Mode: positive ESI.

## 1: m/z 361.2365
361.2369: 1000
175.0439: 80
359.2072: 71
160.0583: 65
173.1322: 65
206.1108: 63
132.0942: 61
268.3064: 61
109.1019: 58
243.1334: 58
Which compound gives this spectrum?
Tentative composition C20H34NaO4+. This scan alone may not settle the call. RT = 555 s

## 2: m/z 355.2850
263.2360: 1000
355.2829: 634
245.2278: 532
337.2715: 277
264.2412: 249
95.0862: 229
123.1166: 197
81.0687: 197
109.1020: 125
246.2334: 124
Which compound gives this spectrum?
By mass alone: 109.1020 C8H13+, 95.0862 C7H11+. RT = 553 s

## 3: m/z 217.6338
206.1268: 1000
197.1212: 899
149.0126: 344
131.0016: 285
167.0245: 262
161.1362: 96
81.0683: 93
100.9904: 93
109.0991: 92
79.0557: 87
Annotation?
Unknown. RT = 553 s

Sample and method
Sample origin: Mus musculus
Instrument: maXis
Study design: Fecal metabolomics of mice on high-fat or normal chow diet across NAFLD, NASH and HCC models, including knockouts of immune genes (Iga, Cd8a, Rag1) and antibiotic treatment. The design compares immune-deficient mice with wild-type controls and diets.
Material: feces
Time: 11 months
Genotype: Rag1 knockout
Method: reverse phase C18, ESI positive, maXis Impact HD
Strain: C57Bl/6
Extract: ethanol-water (9:1)
Antibiotics: none
Treatment: high-fat diet
Health: NASH, obese, no b or t cells
Data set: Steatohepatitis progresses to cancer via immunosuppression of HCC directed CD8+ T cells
